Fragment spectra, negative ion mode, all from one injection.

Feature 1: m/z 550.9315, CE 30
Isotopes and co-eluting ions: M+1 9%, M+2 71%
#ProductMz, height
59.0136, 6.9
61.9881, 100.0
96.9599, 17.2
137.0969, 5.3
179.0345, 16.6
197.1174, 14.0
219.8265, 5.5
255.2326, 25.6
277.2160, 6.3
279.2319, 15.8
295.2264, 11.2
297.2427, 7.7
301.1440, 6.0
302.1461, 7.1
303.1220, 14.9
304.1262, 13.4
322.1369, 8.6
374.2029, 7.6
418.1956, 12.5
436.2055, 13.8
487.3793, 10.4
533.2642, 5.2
Small ions: 137.0969 C9H13O-, 59.0136 C2H3O2-. It comes off at 5.2 min.

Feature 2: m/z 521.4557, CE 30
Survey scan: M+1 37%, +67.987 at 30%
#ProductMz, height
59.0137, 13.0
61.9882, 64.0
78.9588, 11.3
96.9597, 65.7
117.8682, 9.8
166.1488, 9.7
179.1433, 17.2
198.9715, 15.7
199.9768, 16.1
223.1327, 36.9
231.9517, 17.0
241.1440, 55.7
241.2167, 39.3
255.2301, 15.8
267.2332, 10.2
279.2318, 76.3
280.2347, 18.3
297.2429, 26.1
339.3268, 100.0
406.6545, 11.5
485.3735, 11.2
Best ion formula, uncertain: C33H61O4-. It comes off at 5.2 min.

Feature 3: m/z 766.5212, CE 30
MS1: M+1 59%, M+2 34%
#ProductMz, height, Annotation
89.0241, 35.0, C3H5O3-
100.9332, 13.8, 
101.0240, 20.8, C4H5O3-
113.0240, 15.7, C5H5O3-
116.9278, 4.4, 
119.0346, 20.1, C4H7O4-
158.9752, 6.4, 
179.0554, 9.7, C6H11O6-
225.2219, 8.1, C15H29O-
255.2319, 24.8, C16H31O2-
269.1295, 6.2, C15H22ClO2-
271.2270, 6.9, C16H31O3-
277.2161, 24.1, C18H29O2-
279.2319, 14.1, C18H31O2-
326.2686, 48.6, C19H36NO3-
327.2726, 5.1, 
339.3246, 4.3, C22H43O2-
550.4779, 4.7, 
568.4932, 8.6, C34H66NO5-
730.5444, 100.0, C40H76NO10- (loss of HCl)
731.5477, 24.8, 
766.5256, 50.2, C40H77ClNO10- precursor
C40H77ClNO10-; most likely C40H77NO10 as [M+Cl]-. No structure assigned. Class: Sphingolipids. Confidence 0.89. It comes off at 5.3 min.

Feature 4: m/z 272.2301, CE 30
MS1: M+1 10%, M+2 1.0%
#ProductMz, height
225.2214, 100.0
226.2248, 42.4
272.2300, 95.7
Ion formula C16H31O3-; adduct and structure open. The selected precursor is its M+1 isotope peak. Confidence 0.96. It comes off at 5.3 min.

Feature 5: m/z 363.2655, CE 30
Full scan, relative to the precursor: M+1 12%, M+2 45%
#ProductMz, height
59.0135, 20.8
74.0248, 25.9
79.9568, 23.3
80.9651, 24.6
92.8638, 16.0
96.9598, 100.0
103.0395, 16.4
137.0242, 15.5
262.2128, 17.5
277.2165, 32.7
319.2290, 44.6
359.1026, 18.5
Small ions: 103.0395 C4H7O3-, 74.0248 C2H4NO2-, 59.0135 C2H3O2-. It comes off at 5.3 min.

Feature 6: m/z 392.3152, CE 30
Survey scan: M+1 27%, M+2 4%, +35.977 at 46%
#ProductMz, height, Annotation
130.0868, 93.9, C6H12NO2-
348.3259, 5.6, C23H42NO- (loss of CO2)
392.3152, 100.0, C24H42NO3- precursor
Probably FA 18:2 amide of leucine, C24H43NO3, as [M-H]-. Confidence 0.78. It comes off at 5.4 min.

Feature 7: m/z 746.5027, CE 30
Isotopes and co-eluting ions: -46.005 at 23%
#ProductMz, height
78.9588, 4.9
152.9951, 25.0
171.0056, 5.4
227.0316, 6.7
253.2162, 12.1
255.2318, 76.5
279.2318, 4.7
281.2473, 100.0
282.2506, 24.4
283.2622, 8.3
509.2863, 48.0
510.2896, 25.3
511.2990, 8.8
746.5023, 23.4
Ion formula C40H74O10P-; adduct and structure open. Class: Glycerophospholipids. The selected precursor is its M+1 isotope peak. Confidence 0.96. It comes off at 5.4 min.

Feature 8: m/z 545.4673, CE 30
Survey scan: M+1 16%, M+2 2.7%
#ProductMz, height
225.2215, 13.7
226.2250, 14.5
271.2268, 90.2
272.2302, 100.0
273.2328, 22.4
Best ion formula, uncertain: C32H66O4P-. It comes off at 5.4 min.

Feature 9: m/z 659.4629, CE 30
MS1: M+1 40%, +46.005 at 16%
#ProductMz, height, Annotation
96.9597, 11.9, 
167.0109, 11.4, C4H8O5P-
253.2162, 13.3, C16H29O2-
255.2319, 100.0, C16H31O2-
256.2351, 9.6, 
423.2499, 62.6, C20H40O7P-
424.2533, 8.4, 
[M-H]- of C36H69O8P; a weak lead is CCCCCCC=CCCCCCCCC(=O)OC(COC(=O)CCCCCCCCCCCCCCC)COP(=O)(O)OC or something close to it. Class: Glycerophospholipids. Confidence 0.52. It comes off at 5.4 min.
Ranked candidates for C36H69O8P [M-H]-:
CCCCCCC=CCCCCCCCC(=O)OC(COC(=O)CCCCCCCCCCCCCCC)COP(=O)(O)OC (0.52)
not listed (0.48)

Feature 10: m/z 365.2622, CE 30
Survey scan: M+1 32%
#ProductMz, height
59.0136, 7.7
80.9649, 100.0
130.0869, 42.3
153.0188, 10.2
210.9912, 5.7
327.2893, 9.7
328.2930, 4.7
Best ion formula, uncertain: C20H40ClO3-. The selected precursor is its M+2 isotope peak. It comes off at 5.4 min.

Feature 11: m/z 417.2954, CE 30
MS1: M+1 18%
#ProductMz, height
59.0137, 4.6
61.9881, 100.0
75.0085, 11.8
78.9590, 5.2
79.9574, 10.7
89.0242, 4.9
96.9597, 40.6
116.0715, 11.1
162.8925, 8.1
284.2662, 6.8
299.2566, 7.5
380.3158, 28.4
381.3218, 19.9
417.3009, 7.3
Small ions: 116.0715 C5H10NO2-, 75.0085 C2H3O3-. It comes off at 5.5 min.

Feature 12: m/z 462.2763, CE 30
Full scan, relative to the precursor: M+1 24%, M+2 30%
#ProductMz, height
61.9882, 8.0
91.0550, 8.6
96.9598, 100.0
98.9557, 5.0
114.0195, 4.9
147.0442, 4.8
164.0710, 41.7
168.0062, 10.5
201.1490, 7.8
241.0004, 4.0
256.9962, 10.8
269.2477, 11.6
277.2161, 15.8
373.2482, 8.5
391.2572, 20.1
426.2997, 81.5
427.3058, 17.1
Ion formula C27H41ClNO3-; adduct and structure open. This ion alone may not settle the call. It comes off at 5.5 min.

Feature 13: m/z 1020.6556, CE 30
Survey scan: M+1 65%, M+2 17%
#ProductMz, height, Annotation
127.0508, 2.1, C5H7N2O2-
128.0348, 1.7, C5H6NO3-
130.0868, 3.1, C6H12NO2-
166.0867, 1.8, C9H12NO2-
193.1336, 1.7, C11H17N2O-
223.1078, 1.6, C11H15N2O3-
228.1707, 2.4, C11H22N3O2-
240.1343, 3.3, C11H18N3O3-
321.1919, 3.3, C16H25N4O3-
323.1600, 9.4, C16H23N2O5-
325.1823, 1.7, C10H25N6O6-
339.2019, 12.6, 
341.1706, 2.1, C16H25N2O6-
436.3520, 3.3, C25H46N3O3-
452.2857, 12.2, 
453.2873, 1.7, 
678.4776, 14.7, 
679.4797, 3.3, 
984.6359, 2.0, C52H86N7O11- (loss of 2 H2O)
1002.6453, 14.8, C52H88N7O12- (loss of H2O)
1003.6485, 5.2, 
1020.6545, 100.0, C52H90N7O13- precursor
[M-H]- of C52H91N7O13; probably Surfactin B, CC(C)CCCCCCCCC1CC(=O)NC(CCC(=O)O)C(=O)NC(CC(C)C)C(=O)NC(CC(C)C)C(=O)NC(C(C)C)C(=O)NC(CC(=O)O)C(=O)NC(CC(C)C)C(=O)NC(CC(C)C)C(=O)O1 or a near isomer. Class: Peptidomimetics. Confidence 0.83. It comes off at 5.5 min.
Ranked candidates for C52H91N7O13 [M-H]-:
Surfactin B, CC(C)CCCCCCCCC1CC(=O)NC(CCC(=O)O)C(=O)NC(CC(C)C)C(=O)NC(CC(C)C)C(=O)NC(C(C)C)C(=O)NC(CC(=O)O)C(=O)NC(CC(C)C)C(=O)NC(CC(C)C)C(=O)O1 (0.27)
Surfactin, CCCCCCCCCCCC1CC(=O)NC(CCC(=O)O)C(=O)NC(CC(C)C)C(=O)NC(CC(C)C)C(=O)NC(C(C)C)C(=O)NC(CC(=O)O)C(=O)NC(CC(C)C)C(=O)NC(CC(C)C)C(=O)O1 (0.16)
CCC(C)C1NC(=O)C(CC(C)C)NC(=O)C(CC(=O)O)NC(=O)C(C(C)C)NC(=O)C(CC(C)C)NC(=O)C(CC(C)C)NC(=O)C(CCC(=O)O)NC(=O)CC(CCCCCCCCC(C)C)OC1=O (0.09)
CCC(C)CCCCCCCC1CC(=O)NC(CCC(=O)O)C(=O)NC(CC(C)C)C(=O)NC(CC(C)C)C(=O)NC(C(C)C)C(=O)NC(CC(=O)O)C(=O)NC(CC(C)C)C(=O)NC(CC(C)C)C(=O)O1 (0.05)
CCCCCCCCCCCCCC1OC(=O)C(CC(C)C)NC(=O)C(CC(C)C)NC(=O)C(CC(=O)O)NC(=O)C(C(C)C)NC(=O)C(CC(C)C)NC(=O)C(C(C)C)NC(=O)C(CCC(=O)O)NC1=O (0.03)
not listed (0.40)

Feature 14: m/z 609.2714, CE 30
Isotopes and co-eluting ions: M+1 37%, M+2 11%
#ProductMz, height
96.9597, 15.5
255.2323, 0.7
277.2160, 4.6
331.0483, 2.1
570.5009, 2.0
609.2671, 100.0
Formula candidates: C31H45O10S- 0.89. Top candidate: [M-H]- of C31H46O10S. If C31H45O10S-: fragment formulas: 331.0483 C13H15O8S-, 277.2160 C18H29O2-, 255.2323 C16H31O2-, 96.9597 HO4S-. It comes off at 5.6 min.

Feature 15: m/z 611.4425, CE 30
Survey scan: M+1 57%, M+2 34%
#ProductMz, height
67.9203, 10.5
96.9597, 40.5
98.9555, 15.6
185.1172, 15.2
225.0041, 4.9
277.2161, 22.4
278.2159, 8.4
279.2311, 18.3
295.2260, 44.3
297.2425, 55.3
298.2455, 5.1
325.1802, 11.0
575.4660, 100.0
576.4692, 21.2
Best ion formula, uncertain: C35H64O6P-. This ion alone may not settle the call. It comes off at 5.6 min.

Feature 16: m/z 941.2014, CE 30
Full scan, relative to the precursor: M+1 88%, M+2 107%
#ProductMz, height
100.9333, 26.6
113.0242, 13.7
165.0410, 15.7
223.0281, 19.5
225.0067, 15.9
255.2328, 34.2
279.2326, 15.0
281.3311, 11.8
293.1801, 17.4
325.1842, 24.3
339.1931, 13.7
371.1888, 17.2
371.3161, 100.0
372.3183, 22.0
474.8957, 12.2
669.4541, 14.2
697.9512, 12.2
Small ions: 165.0410 C6H5N4O2-, 113.0242 C5H5O3-. It comes off at 5.6 min.

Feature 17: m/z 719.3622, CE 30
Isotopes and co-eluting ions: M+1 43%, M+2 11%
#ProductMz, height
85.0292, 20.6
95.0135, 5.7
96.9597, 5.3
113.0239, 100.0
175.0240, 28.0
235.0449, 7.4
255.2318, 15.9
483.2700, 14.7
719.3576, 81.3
Small ions: 113.0239 C5H5O3-, 95.0135 C5H3O2-, 85.0292 C4H5O2-. It comes off at 5.6 min.

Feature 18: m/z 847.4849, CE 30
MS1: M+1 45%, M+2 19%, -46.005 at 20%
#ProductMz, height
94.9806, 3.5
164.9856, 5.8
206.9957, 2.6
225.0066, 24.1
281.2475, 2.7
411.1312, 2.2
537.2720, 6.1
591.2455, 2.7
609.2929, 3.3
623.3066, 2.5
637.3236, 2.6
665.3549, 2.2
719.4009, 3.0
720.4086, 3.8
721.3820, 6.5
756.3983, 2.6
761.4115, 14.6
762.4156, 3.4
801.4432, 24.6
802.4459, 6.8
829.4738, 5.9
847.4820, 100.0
Mass differences fit H2O to 829.4738, C2H6O to 801.4432. It comes off at 5.6 min.

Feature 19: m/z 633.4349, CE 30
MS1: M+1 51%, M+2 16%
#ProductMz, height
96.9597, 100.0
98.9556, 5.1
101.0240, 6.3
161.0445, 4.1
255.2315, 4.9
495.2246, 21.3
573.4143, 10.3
Mass differences fit C2H4O2 to 573.4143. Small ions: 101.0240 C4H5O3-. It comes off at 5.7 min.

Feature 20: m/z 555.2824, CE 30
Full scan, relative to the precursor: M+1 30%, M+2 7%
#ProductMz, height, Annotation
71.0137, 0.7, C3H3O2-
78.9855, 0.7, CH3O2S-
80.9649, 6.2, HO3S-
87.0081, 0.5, C3H3O3-
94.9804, 2.2, CH3O3S-
101.0238, 0.6, C4H5O3-
122.9751, 0.5, C2H3O4S-
125.0238, 1.0, C6H5O3-
134.9753, 0.7, C3H3O4S-
136.9906, 0.6, C3H5O4S-
148.9907, 1.3, C4H5O4S-
152.9857, 1.7, C3H5O5S-
164.9856, 3.4, C4H5O5S-
206.9957, 1.2, C6H7O6S-
225.0064, 11.3, C6H9O7S-
255.2311, 1.3, C16H31O2-
299.0431, 2.5, C9H15O9S-
555.2817, 100.0, C25H47O11S- precursor
A weak lead: SQMG 16:0, C25H48O11S, [M-H]-. Confidence 0.61. It comes off at 5.7 min.

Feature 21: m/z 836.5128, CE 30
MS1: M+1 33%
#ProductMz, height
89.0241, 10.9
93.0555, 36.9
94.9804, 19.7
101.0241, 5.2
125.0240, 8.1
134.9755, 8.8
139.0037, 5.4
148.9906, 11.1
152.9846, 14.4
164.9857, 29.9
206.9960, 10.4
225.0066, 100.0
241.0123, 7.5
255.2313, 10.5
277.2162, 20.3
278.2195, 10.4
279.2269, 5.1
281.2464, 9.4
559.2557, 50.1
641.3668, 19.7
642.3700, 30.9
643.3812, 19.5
Small ions: 125.0240 C6H5O3-, 101.0241 C4H5O3-, 93.0555 C3H9O3-, 89.0241 C3H5O3-. It comes off at 5.7 min.

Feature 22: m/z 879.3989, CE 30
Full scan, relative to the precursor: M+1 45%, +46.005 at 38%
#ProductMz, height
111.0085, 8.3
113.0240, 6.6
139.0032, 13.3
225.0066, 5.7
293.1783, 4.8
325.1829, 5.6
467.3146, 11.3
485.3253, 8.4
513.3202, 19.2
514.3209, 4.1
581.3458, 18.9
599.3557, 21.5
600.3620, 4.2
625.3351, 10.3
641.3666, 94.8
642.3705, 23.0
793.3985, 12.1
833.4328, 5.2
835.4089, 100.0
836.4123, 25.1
Mass differences fit CO2 to 835.4089, C3H2O3 to 793.3985. Small ions: 113.0240 C5H5O3-, 111.0085 C5H3O3-. It comes off at 5.7 min.

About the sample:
Source: Medicago sativa (alfalfa silage)
Mass spectrometer: Thermo Orbitrap Exploris 120
Treatment: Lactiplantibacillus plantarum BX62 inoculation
Method: negative mode
Material: alfalfa silage
This injection: factor: BX62 inoculation; chromatography: Reversed phase; Phenomenex Kinetex HILIC (50 x 2.1 mm, 2.6 μm); sample source: BX62 Silage
Dataset: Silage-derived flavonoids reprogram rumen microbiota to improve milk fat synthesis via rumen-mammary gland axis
